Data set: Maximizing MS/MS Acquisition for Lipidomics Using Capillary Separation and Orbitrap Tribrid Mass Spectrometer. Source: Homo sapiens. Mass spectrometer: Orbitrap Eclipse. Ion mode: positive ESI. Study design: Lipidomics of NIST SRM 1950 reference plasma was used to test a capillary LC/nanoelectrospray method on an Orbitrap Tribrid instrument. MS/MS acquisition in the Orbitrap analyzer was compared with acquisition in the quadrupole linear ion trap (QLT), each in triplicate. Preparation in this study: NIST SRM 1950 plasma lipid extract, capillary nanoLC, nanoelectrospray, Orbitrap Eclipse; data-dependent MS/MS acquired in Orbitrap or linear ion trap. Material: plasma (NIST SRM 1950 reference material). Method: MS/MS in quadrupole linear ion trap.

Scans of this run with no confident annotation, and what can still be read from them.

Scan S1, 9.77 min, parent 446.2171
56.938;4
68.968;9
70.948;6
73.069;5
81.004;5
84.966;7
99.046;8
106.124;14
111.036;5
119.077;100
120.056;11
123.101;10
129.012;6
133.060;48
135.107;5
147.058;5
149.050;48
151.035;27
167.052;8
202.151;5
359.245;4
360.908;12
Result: Best ion formula, uncertain: C24H32NO7+. This scan alone may not settle the call. Much of the strong signal is not assigned to this ion.

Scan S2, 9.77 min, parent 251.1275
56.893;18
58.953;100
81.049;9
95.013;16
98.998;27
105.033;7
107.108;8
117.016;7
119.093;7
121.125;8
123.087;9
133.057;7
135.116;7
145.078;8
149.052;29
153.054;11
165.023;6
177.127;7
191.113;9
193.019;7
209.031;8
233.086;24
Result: Best ion formula, uncertain: C14H19O4+. Much of the strong signal is not assigned to this ion.

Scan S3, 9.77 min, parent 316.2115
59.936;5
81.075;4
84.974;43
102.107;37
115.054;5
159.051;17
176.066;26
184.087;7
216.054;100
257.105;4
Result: The ion is C16H30NO5+. This scan alone may not settle the call. Much of the strong signal is not assigned to this ion.

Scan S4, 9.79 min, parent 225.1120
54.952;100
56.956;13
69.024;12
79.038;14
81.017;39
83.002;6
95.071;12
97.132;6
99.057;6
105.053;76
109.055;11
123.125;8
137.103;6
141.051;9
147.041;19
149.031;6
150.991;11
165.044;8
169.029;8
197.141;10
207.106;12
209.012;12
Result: The ion is C12H17O4+. This scan alone may not settle the call.

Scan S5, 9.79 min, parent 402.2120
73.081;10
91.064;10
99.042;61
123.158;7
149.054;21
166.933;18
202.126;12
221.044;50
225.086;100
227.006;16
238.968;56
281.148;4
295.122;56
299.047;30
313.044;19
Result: Likely siloxane background ion. This scan alone may not settle the call. Confidence 0.93.

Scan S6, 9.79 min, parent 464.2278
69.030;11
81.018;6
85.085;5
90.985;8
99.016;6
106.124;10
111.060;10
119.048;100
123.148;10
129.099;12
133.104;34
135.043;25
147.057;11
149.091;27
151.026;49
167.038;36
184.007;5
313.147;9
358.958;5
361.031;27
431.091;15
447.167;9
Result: The ion is C24H34NO8+. This scan alone may not settle the call.

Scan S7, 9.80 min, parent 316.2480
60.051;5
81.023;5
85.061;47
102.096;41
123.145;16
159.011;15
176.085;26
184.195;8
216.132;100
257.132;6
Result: The ion is C17H34NO4+. This scan alone may not settle the call. Much of the strong signal is not assigned to this ion.

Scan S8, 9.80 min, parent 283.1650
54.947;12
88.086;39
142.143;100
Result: Best ion formula, uncertain: C14H23N2O4+. This scan alone may not settle the call. Much of the strong signal is not assigned to this ion.

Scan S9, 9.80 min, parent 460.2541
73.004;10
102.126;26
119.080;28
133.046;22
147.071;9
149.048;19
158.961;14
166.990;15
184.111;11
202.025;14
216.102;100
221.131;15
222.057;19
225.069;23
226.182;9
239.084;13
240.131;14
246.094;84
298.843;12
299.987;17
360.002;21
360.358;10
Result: Best ion formula, uncertain: C22H38NO9+. This scan alone may not settle the call.

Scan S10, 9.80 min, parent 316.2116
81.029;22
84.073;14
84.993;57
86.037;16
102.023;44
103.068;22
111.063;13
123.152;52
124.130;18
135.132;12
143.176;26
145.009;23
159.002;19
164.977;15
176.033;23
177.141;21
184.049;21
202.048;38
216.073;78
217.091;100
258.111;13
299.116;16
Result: Best ion formula, uncertain: C16H30NO5+. Much of the strong signal is not assigned to this ion.

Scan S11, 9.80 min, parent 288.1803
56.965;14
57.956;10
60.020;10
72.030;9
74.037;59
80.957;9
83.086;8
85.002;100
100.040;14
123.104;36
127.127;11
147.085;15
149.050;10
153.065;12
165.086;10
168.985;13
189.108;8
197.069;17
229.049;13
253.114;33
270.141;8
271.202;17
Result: Best ion formula, uncertain: C14H26NO5+. This scan alone may not settle the call.

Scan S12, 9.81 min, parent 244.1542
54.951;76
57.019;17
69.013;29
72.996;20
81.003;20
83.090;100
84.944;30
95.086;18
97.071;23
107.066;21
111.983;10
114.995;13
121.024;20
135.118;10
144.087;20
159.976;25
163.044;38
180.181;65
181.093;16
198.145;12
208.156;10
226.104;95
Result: Best ion formula, uncertain: C12H22NO4+. Much of the strong signal is not assigned to this ion.

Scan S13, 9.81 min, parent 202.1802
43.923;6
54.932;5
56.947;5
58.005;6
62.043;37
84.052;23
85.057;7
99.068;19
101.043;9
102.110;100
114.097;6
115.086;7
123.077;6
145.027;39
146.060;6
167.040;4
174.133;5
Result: Best ion formula, uncertain: C11H24NO2+. Much of the strong signal is not assigned to this ion.

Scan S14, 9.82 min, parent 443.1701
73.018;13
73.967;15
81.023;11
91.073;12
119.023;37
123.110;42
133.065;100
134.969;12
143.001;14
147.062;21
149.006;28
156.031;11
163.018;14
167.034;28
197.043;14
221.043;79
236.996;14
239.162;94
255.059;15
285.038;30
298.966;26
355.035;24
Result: Best ion formula, uncertain: C24H27O8+.

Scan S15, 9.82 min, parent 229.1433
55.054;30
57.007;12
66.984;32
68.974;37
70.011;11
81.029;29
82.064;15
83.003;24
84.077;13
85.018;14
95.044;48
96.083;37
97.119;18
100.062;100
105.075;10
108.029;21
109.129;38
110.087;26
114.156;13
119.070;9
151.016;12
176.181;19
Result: The ion is C12H21O4+. This scan alone may not settle the call. Much of the strong signal is not assigned to this ion.

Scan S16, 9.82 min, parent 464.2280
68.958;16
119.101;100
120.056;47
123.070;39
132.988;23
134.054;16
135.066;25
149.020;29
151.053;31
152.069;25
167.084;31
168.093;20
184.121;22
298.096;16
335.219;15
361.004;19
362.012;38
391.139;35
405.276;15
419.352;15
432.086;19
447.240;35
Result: The ion is C24H34NO8+. This scan alone may not settle the call. Much of the strong signal is not assigned to this ion.

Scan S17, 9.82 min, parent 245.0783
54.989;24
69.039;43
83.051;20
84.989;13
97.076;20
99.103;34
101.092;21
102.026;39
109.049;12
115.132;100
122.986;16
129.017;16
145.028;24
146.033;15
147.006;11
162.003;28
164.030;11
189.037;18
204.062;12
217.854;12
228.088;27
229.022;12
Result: Best ion formula, uncertain: C12H14NaO4+. Much of the strong signal is not assigned to this ion.

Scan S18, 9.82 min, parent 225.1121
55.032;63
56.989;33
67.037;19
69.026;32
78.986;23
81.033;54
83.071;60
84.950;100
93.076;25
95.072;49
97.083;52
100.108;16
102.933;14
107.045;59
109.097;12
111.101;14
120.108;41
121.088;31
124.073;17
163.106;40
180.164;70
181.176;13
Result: The ion is C12H17O4+. This scan alone may not settle the call. Much of the strong signal is not assigned to this ion.

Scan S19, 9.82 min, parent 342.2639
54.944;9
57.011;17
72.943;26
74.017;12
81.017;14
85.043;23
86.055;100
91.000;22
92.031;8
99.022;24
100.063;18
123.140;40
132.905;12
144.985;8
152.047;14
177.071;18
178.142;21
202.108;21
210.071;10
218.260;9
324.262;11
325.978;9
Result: Best ion formula, uncertain: C19H36NO4+. Much of the strong signal is not assigned to this ion.

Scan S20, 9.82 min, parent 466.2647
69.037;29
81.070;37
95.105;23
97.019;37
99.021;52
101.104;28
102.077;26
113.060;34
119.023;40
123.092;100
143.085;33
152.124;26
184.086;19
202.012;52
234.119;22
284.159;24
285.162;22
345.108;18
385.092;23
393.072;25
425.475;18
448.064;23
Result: No annotation.

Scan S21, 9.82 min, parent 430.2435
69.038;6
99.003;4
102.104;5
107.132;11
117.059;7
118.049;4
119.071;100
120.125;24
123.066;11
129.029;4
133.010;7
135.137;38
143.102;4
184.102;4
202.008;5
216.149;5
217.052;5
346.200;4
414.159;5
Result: Best ion formula, uncertain: C21H36NO8+.

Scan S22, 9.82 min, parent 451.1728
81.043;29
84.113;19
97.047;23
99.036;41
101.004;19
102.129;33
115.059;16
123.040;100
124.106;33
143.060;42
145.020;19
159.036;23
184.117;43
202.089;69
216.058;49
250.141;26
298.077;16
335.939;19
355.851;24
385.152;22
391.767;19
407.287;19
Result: Best ion formula, uncertain: C24H28NaO7+. Another ion of the same compound would help confirm this. Much of the strong signal is not assigned to this ion.
